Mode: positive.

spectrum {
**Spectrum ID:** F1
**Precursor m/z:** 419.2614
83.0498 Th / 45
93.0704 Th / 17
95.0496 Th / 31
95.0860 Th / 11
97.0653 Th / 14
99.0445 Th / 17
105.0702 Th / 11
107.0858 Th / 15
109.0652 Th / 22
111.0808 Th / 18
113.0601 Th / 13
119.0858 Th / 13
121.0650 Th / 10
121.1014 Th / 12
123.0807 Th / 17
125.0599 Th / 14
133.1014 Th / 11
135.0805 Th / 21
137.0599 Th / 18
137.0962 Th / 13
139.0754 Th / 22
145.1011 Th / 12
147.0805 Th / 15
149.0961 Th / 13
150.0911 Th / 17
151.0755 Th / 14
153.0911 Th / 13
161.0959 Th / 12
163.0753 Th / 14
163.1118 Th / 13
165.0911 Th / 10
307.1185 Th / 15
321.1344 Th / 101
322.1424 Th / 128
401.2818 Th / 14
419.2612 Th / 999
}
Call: Tentative composition C19H40NaO8+. This ion alone may not settle the call. Elutes at 5.8 min.

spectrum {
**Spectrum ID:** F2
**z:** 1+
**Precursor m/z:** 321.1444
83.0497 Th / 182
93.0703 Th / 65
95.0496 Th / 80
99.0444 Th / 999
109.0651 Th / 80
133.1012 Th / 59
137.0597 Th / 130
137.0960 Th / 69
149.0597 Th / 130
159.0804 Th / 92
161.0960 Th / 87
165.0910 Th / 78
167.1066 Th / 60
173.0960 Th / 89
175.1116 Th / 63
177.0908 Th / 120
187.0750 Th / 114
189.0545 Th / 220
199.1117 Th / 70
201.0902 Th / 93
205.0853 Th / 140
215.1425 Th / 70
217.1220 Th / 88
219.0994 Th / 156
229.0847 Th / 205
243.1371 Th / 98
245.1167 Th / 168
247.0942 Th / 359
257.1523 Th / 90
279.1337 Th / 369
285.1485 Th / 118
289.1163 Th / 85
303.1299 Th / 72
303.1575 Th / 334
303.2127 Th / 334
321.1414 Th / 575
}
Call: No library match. No formula scored well. Neutral losses: C2H2O to 279.1337. Low-mass fragments fit 99.0444 C5H7O2+, 95.0496 C6H7O+, 83.0497 C5H7O+. Elutes at 5.0 min.

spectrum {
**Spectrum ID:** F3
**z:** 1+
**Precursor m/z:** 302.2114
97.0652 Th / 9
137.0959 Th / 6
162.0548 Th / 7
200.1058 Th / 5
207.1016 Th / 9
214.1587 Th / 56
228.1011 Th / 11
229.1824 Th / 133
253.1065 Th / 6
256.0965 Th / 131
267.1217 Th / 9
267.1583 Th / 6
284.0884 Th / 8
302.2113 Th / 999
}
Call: Tentative composition C19H28NO2+. Elutes at 5.5 min.

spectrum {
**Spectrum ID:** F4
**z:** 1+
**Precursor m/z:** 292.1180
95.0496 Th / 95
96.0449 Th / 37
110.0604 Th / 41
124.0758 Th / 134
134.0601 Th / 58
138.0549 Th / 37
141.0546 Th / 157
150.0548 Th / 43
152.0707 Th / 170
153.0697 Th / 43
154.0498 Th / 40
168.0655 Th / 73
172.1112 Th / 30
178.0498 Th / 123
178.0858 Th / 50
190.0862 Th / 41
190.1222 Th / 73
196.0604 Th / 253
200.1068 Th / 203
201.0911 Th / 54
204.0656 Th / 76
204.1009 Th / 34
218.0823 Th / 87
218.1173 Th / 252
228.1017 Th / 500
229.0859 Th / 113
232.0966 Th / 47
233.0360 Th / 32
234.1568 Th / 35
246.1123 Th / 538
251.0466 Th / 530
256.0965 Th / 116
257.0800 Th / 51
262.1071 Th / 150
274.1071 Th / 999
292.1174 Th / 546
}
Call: Likely formula C15H17NO5 ([M+H]+, ion C15H18NO5+). Elutes at 5.1 min.

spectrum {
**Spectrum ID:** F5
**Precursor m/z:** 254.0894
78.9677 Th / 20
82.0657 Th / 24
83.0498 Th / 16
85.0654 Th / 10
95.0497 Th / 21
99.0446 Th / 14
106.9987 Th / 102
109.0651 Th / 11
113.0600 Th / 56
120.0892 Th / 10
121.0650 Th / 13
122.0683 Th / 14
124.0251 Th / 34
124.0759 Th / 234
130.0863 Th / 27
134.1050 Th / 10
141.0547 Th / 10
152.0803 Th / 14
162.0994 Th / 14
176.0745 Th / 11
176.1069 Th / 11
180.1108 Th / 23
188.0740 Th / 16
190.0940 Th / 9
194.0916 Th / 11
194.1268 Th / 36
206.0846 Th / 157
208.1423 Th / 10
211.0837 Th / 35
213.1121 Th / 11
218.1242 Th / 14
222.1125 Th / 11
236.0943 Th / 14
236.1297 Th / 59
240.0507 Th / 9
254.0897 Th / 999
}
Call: Tentative composition C12H13N3NaO2+. This ion alone may not settle the call. Elutes at 5.4 min.

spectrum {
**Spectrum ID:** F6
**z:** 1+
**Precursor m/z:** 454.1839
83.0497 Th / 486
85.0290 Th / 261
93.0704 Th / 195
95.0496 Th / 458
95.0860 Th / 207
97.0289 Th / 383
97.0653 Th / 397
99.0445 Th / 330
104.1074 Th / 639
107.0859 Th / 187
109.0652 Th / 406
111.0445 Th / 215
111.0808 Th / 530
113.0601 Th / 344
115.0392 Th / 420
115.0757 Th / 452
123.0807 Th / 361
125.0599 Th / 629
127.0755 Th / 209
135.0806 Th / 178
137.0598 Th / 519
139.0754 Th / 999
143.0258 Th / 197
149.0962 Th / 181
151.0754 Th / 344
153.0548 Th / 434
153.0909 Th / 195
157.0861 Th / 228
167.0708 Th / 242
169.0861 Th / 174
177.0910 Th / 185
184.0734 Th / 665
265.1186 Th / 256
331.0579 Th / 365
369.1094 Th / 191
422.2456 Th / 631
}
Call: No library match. Candidate ion formulas, none certain: C23H29NNaO7+, score 0.19. Low-mass fragments fit 139.0754 C8H11O2+, 125.0599 C7H9O2+, 104.1074 C5H14NO+. Possible markers: 104.1074 (choline). Elutes at 6.1 min.

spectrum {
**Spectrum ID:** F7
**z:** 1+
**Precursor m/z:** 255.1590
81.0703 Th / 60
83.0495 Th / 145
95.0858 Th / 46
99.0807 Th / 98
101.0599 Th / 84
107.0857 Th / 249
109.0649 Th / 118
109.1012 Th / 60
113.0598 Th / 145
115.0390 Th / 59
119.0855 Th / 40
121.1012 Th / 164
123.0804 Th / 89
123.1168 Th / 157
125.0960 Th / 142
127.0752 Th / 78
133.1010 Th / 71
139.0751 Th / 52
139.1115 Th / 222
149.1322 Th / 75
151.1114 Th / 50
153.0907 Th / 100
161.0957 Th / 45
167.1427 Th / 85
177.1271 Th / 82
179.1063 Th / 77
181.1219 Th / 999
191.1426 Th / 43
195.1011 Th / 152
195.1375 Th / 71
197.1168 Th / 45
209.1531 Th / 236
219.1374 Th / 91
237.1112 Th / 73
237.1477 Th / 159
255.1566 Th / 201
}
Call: Likely formula C14H22O4 ([M+H]+, ion C14H23O4+). Elutes at 6.3 min.

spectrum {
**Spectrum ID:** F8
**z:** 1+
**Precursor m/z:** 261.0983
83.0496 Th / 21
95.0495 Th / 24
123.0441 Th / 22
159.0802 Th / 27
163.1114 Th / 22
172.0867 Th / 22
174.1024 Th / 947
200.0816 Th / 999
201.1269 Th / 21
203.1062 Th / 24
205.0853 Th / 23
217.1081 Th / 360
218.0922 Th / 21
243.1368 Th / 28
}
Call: Likely formula C12H12N4O3 ([M+H]+, ion C12H13N4O3+). Elutes at 6.0 min.

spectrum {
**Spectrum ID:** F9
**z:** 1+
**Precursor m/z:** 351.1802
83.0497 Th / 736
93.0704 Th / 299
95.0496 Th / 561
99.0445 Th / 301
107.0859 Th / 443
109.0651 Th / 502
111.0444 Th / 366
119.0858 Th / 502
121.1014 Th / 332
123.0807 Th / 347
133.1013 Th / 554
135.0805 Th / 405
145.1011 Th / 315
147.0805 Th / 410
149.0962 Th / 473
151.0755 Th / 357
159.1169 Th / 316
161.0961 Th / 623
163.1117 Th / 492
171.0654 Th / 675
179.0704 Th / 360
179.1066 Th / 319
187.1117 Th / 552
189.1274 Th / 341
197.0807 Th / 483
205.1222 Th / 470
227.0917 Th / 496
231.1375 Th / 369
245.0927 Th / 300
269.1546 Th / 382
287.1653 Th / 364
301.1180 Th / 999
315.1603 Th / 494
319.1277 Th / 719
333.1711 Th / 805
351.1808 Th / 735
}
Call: Tentative composition C19H27O6+. Elutes at 5.4 min.
Possible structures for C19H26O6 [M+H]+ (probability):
eurycomalide A, CC1CC(O)C(O)C2(C)C1=CC(=O)C1(C)C3C(=O)OC(C3C)C(O)C21 (0.15)
something else (0.85)

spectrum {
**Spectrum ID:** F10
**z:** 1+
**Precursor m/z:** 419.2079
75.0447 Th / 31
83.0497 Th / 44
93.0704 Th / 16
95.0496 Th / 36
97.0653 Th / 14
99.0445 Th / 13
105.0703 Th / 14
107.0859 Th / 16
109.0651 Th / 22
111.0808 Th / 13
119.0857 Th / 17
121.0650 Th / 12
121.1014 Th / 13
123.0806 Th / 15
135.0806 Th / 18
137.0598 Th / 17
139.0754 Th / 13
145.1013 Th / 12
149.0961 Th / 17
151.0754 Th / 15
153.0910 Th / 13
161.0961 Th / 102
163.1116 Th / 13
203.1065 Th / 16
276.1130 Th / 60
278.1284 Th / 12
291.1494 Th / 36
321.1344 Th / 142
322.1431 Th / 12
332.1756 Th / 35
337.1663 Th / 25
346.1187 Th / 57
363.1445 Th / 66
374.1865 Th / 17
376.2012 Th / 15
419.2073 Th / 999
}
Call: Tentative composition C24H27N4O3+. Elutes at 6.1 min.

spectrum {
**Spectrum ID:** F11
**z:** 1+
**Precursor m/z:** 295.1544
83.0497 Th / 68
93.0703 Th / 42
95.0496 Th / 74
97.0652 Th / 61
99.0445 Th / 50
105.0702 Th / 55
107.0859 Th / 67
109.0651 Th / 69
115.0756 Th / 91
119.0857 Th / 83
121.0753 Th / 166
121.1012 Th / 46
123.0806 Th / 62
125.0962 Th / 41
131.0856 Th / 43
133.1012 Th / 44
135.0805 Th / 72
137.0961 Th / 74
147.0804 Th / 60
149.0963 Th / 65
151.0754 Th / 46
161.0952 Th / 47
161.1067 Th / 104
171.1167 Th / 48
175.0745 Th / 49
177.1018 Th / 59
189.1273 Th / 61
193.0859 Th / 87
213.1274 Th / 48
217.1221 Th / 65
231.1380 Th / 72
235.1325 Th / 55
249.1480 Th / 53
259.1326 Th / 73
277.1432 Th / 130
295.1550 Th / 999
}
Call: The ion is C16H23O5+. Elutes at 6.0 min.

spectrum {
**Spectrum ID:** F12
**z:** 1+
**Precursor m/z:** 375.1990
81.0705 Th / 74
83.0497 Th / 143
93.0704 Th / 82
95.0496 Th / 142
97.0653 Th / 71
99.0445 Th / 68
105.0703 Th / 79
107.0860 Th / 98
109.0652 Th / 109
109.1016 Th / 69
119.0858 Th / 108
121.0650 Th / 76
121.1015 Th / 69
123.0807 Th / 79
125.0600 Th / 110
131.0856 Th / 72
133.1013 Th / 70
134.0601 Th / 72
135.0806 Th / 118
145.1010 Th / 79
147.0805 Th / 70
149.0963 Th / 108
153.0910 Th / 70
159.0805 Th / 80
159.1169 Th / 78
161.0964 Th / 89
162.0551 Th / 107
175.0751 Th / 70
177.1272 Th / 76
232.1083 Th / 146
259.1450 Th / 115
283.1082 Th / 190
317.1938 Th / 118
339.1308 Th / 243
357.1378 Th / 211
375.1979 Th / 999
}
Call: Likely formula C16H32O8 ([M+Na]+, ion C16H32NaO8+). This ion alone may not settle the call. Elutes at 5.3 min.

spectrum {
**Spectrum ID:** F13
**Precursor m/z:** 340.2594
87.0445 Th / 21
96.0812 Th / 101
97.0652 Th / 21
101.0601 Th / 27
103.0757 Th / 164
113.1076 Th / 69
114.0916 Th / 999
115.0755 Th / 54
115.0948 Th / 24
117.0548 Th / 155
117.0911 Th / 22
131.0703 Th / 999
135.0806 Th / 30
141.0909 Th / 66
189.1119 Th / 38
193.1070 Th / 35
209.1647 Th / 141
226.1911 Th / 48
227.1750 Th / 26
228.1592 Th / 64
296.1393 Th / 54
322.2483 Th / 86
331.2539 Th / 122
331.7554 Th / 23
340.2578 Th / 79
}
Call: [M+H]+ of C18H33N3O3; a weak lead is O=C1CCCCCNC(=O)CCCCCNC(=O)CCCCCN1 or something close to it. Elutes at 5.2 min.
Possible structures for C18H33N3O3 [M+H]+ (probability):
O=C1CCCCCNC(=O)CCCCCNC(=O)CCCCCN1 (0.23)
something else (0.77)

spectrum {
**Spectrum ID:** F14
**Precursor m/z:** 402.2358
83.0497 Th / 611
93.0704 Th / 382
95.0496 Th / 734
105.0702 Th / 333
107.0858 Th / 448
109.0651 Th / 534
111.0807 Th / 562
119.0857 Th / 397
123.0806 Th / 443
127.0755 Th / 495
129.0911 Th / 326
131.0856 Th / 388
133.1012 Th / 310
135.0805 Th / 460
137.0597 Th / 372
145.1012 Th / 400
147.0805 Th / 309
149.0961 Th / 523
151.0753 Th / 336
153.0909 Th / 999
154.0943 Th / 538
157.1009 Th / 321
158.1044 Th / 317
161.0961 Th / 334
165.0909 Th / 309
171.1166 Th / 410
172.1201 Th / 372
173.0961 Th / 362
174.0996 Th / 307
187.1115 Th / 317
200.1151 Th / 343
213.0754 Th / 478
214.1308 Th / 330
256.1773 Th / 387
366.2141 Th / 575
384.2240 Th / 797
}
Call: Likely formula C24H32O5 ([M+H]+, ion C24H33O5+). What was isolated is the M+1 isotope of that ion. Elutes at 6.5 min.

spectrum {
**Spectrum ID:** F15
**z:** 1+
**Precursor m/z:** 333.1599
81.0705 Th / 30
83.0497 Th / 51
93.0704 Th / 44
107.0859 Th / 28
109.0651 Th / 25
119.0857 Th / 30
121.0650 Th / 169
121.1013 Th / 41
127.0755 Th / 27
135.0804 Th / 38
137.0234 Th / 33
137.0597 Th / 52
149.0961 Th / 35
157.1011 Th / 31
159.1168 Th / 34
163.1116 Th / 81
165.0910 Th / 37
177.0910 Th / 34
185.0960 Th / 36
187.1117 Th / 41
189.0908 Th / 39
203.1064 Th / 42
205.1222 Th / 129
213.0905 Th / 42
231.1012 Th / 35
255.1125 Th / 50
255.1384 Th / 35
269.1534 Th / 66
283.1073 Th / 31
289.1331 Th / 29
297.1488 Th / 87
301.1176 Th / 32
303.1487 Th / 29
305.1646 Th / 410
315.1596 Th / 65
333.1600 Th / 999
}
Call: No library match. Candidate ion formulas, none certain: C21H21N2O2+, score 0.67. Top candidate: [M+H]+ of C21H20N2O2. Neutral losses: CO to 305.1646, C6H6 to 255.1125. Low-mass fragments fit 163.1116 C11H15O+, 121.0650 C8H9O+, 83.0497 C5H7O+. Elutes at 6.1 min.

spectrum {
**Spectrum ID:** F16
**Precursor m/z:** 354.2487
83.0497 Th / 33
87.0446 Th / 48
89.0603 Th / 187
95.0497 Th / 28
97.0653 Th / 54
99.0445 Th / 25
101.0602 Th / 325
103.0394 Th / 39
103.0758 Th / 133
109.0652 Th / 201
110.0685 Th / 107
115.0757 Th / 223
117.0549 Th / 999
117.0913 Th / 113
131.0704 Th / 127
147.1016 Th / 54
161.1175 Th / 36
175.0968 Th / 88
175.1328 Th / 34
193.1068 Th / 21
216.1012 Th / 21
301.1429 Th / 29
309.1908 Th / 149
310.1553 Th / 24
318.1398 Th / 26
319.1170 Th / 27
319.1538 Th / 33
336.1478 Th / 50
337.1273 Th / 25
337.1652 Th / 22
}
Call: Tentative composition C16H36NO7+. Elutes at 5.1 min.

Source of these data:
Species named by the depositors: Bacillariophyta
MS platform: Q Exactive
Preparation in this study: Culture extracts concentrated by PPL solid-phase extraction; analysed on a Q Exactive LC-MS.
Study design: The design appears to include several culture groups (coded 1, 2 and C) with blanks and a pooled QC.
Sample metadata: extract: PPL solid-phase extraction
Data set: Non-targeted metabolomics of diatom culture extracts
Keywords: Diatom, Exometabolome, Environmental Metabolomics
MassIVE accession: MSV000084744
